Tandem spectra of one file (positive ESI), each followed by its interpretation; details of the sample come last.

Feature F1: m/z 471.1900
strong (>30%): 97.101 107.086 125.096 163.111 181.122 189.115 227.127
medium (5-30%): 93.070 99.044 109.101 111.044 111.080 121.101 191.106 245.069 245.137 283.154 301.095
Fragments with one fitting formula: 121.101 C9H13+, 109.101 C8H13+, 107.086 C8H11+, 97.101 C7H13+, 93.070 C7H9+. No confident formula. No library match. Elutes at 3.9 min.

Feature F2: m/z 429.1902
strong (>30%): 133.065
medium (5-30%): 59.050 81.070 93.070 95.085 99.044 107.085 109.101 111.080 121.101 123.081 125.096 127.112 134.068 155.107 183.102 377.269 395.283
Ion formula C24H29O7+; adduct and structure open. This scan alone may not settle the call. Elutes at 4.0 min.
Assigned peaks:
183.102 C10H15O3+
155.107 C9H15O2+
133.065 C9H9O+
127.112 C8H15O+
123.081 C8H11O+
121.101 C9H13+
111.080 C7H11O+
109.101 C8H13+
107.085 C8H11+
99.044 C5H7O2+
95.085 C7H11+
93.070 C7H9+
81.070 C6H9+
59.050 C3H7O+

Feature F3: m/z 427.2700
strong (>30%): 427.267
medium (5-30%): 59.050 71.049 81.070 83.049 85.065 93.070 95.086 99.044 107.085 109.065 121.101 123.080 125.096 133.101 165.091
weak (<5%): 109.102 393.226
Fragments with one fitting formula: 133.101 C10H13+, 121.101 C9H13+, 109.102 C8H13+, 107.085 C8H11+, 95.086 C7H11+, 93.070 C7H9+, 81.070 C6H9+, 59.050 C3H7O+. Candidate ion formulas, none certain: C23H39O7+ (96% of fragment height). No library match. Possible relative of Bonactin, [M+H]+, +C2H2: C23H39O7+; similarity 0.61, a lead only. Elutes at 3.9 min.

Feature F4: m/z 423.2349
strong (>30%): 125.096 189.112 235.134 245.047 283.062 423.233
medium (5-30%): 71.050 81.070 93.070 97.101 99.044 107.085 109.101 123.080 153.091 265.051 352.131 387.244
Tentative composition C21H36NaO7+. Elutes at 4.0 min.
Assigned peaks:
423.233 C21H36NaO7+ precursor
235.134 C14H19O3+ (loss of C7H17NaO4)
189.112 C9H17O4+
153.091 C9H13O2+
123.080 C8H11O+
109.101 C8H13+
107.085 C8H11+
99.044 C5H7O2+
97.101 C7H13+
93.070 C7H9+
81.070 C6H9+
71.050 C4H7O+
Chance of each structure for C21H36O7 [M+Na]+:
CCC(CC1CCC(C(C)C(=O)OC)O1)OC(=O)C(C)C1CCC(CCO)O1 (in silico): 0.05
Bonactin, CCC(O)CC1CCC(C(C)C(=O)OC(C)CC2CCC(C(C)C(=O)O)O2)O1: 0.05
something else: 0.90

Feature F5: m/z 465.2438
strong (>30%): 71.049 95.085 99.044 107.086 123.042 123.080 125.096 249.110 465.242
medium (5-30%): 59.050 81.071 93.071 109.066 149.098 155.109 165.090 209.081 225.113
Tentative composition C23H38NaO8+. This ion alone may not settle the call. Elutes at 3.9 min.
Assigned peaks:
465.242 C23H38NaO8+ precursor
249.110 C12H18NaO4+
225.113 C12H17O4+
209.081 C11H13O4+
165.090 C10H13O2+
123.080 C8H11O+
123.042 C5H8NaO2+
109.066 C7H9O+
107.086 C8H11+
99.044 C5H7O2+
95.085 C7H11+
93.071 C7H9+
81.071 C6H9+
71.049 C4H7O+
59.050 C3H7O+

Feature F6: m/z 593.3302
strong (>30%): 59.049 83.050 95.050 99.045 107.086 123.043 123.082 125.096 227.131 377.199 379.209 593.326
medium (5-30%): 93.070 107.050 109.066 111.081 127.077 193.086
Fragments with one fitting formula: 111.081 C7H11O+, 109.066 C7H9O+, 107.086 C8H11+, 107.050 C7H7O+, 99.045 C5H7O2+, 93.070 C7H9+, 59.049 C3H7O+. No confident formula. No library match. Elutes at 3.9 min.

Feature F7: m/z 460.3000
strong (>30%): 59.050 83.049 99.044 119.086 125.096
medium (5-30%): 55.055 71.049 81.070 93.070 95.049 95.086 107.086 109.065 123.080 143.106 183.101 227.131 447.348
Fragments with one fitting formula: 119.086 C9H11+, 107.086 C8H11+, 95.086 C7H11+, 93.070 C7H9+, 81.070 C6H9+, 59.050 C3H7O+, 55.055 C4H7+. No confident formula. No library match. Elutes at 3.9 min.

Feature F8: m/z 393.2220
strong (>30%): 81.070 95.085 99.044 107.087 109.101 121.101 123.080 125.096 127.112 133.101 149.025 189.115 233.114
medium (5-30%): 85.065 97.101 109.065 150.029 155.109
Fragments with one fitting formula: 133.101 C10H13+, 121.101 C9H13+, 109.101 C8H13+, 107.087 C8H11+, 97.101 C7H13+, 95.085 C7H11+, 81.070 C6H9+. Candidate ion formulas, none certain: C17H33N2O8+ (92% of fragment height). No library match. Elutes at 4.0 min.

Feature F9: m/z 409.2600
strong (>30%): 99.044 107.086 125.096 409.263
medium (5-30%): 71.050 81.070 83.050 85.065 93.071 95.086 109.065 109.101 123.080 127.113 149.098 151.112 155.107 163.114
Fragments with one fitting formula: 109.101 C8H13+, 107.086 C8H11+, 95.086 C7H11+, 93.071 C7H9+, 83.050 C5H7O+, 81.070 C6H9+, 71.050 C4H7O+. Candidate ion formulas, none certain: C20H41O6S+ (91% of fragment height); C23H37O6+ (81% of fragment height). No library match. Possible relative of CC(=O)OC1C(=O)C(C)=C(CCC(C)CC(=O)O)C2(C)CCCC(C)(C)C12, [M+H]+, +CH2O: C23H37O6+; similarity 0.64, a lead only. Elutes at 3.9 min.

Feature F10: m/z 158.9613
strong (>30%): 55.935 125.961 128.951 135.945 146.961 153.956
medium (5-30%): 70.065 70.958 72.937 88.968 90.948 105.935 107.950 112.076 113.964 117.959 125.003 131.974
Likely inorganic or metal-containing ion. Elutes at 4.0 min.

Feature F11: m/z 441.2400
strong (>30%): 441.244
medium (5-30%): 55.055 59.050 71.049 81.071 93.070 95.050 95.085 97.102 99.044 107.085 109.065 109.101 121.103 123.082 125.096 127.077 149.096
Tentative composition C25H38KO4+. This scan alone may not settle the call. Elutes at 4.0 min.
Assigned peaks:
441.244 C25H38KO4+ precursor
149.096 C10H13O+
123.082 C8H11O+
109.101 C8H13+
109.065 C7H9O+
107.085 C8H11+
99.044 C5H7O2+
97.102 C7H13+
95.085 C7H11+
95.050 C6H7O+
93.070 C7H9+
81.071 C6H9+
71.049 C4H7O+
59.050 C3H7O+
55.055 C4H7+

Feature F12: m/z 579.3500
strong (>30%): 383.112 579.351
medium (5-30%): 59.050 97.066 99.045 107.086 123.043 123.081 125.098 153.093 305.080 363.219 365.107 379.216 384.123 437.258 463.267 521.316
Tentative composition C30H52NaO9+. This ion alone may not settle the call. Elutes at 4.0 min.

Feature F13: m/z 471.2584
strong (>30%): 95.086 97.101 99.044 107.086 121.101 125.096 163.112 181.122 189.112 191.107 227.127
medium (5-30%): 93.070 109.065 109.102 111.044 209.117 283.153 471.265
Tentative composition C24H39O9+. Elutes at 4.0 min.
Assigned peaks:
283.153 C15H23O5+ (loss of C9H16O4)
227.127 C12H19O4+
209.117 C12H17O3+
191.107 C12H15O2+
189.112 C9H17O4+
181.122 C11H17O2+
163.112 C11H15O+
121.101 C9H13+
111.044 C6H7O2+
109.102 C8H13+
109.065 C7H9O+
107.086 C8H11+
99.044 C5H7O2+
97.101 C7H13+
95.086 C7H11+
93.070 C7H9+

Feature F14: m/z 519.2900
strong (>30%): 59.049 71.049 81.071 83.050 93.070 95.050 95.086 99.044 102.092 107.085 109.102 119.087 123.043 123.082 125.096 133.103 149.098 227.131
Tentative composition C27H44NaO8+. This scan alone may not settle the call. Elutes at 4.0 min.
Assigned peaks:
119.087 C9H11+
109.102 C8H13+
107.085 C8H11+
99.044 C5H7O2+
95.086 C7H11+
95.050 C6H7O+
93.070 C7H9+
83.050 C5H7O+
81.071 C6H9+
71.049 C4H7O+
59.049 C3H7O+

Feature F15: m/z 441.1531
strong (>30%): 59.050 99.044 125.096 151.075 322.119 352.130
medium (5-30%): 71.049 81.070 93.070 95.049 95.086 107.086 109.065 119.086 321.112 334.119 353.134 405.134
Precursor loses 2 H2O to 405.134. Candidate ion formulas, none certain: C24H25O8+ (95% of fragment height). If right, neutral C24H24O8, [M+H]+. If C24H25O8+: assigned ions: 405.134 C24H21O6+, 321.112 C20H17O4+, 151.075 C9H11O2+, 119.086 C9H11+, 109.065 C7H9O+, 107.086 C8H11+, 99.044 C5H7O2+, 95.086 C7H11+, 95.049 C6H7O+, 93.070 C7H9+, 81.070 C6H9+, 71.049 C4H7O+, 59.050 C3H7O+. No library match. Elutes at 3.9 min.

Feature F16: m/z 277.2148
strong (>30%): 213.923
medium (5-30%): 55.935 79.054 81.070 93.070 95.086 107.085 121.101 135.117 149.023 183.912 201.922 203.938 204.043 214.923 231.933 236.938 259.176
Tentative composition C18H29O2+. Some main peaks are unassigned, so the spectrum may be mixed. Elutes at 4.0 min.

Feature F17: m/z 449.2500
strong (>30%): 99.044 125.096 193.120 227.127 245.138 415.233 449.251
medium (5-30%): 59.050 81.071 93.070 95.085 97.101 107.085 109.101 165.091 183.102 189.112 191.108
C23H38NaO7+; most likely C23H38O7 as [M+Na]+. No structure assigned. This scan alone may not settle the call. Elutes at 4.0 min.
Assigned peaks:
449.251 C23H38NaO7+ precursor
227.127 C12H19O4+
193.120 C10H18NaO2+
191.108 C12H15O2+
189.112 C9H17O4+
183.102 C10H15O3+
165.091 C10H13O2+
109.101 C8H13+
107.085 C8H11+
99.044 C5H7O2+
97.101 C7H13+
95.085 C7H11+
93.070 C7H9+
81.071 C6H9+
59.050 C3H7O+

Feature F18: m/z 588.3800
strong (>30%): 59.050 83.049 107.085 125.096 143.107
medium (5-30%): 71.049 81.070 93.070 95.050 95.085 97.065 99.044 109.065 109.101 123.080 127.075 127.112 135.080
Fragments with one fitting formula: 109.101 C8H13+, 107.085 C8H11+, 95.085 C7H11+, 95.050 C6H7O+, 93.070 C7H9+, 81.070 C6H9+, 59.050 C3H7O+. No confident formula. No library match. Elutes at 3.9 min.

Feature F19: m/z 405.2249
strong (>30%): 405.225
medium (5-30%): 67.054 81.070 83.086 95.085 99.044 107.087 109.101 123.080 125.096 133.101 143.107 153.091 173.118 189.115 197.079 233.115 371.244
Fragments with one fitting formula: 133.101 C10H13+, 109.101 C8H13+, 107.087 C8H11+, 95.085 C7H11+, 83.086 C6H11+, 81.070 C6H9+, 67.054 C5H7+. No confident formula. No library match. Elutes at 3.9 min.

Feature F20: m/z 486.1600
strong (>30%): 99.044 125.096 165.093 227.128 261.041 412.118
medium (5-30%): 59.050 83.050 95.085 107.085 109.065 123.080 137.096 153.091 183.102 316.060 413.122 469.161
Fragments with one fitting formula: 107.085 C8H11+, 95.085 C7H11+, 83.050 C5H7O+, 59.050 C3H7O+. No confident formula. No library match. Elutes at 3.9 min.

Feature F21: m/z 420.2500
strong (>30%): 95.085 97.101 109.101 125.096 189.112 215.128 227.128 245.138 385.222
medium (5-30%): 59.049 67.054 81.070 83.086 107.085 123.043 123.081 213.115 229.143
Fragments with one fitting formula: 109.101 C8H13+, 107.085 C8H11+, 97.101 C7H13+, 95.085 C7H11+, 83.086 C6H11+, 81.070 C6H9+, 67.054 C5H7+, 59.049 C3H7O+. No confident formula. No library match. Elutes at 3.9 min.

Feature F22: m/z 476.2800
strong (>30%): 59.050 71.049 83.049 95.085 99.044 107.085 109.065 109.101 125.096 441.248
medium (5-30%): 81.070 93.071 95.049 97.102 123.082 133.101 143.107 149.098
C23H42NO9+; most likely C23H38O9 as [M+NH4]+. No structure assigned. Elutes at 4.0 min.
Assigned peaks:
441.248 C23H37O8+ (loss of H2O + NH3)
143.107 C8H15O2+
133.101 C10H13+
123.082 C8H11O+
109.101 C8H13+
109.065 C7H9O+
107.085 C8H11+
99.044 C5H7O2+
97.102 C7H13+
95.085 C7H11+
95.049 C6H7O+
93.071 C7H9+
83.049 C5H7O+
81.070 C6H9+
71.049 C4H7O+
59.050 C3H7O+

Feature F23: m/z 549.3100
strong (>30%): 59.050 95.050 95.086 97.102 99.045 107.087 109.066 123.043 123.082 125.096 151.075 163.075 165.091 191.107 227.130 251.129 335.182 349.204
Fragments with one fitting formula: 123.082 C8H11O+, 109.066 C7H9O+, 107.087 C8H11+, 97.102 C7H13+, 95.086 C7H11+, 59.050 C3H7O+. No confident formula. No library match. Elutes at 4.0 min.

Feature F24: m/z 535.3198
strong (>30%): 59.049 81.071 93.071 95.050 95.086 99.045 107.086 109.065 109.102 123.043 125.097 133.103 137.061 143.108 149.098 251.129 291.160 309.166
Fragments with one fitting formula: 109.102 C8H13+, 107.086 C8H11+, 95.086 C7H11+, 93.071 C7H9+, 81.071 C6H9+, 59.049 C3H7O+. No confident formula. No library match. Elutes at 4.0 min.

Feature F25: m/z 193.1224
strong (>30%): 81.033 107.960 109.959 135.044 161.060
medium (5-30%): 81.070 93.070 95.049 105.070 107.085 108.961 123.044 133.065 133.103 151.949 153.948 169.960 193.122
Ion formula C12H17O2+; adduct and structure open. Some main peaks are unassigned, so the spectrum may be mixed. Elutes at 4.0 min.

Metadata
Organism or sample type: Homo sapiens
Mass spectrometer: Q Exactive
Preparation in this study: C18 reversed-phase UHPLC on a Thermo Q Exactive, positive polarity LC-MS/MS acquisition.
Method: C18 RP-UHPLC, positive mode, Q Exactive
Material: feces
Title: ONR HumanStudy
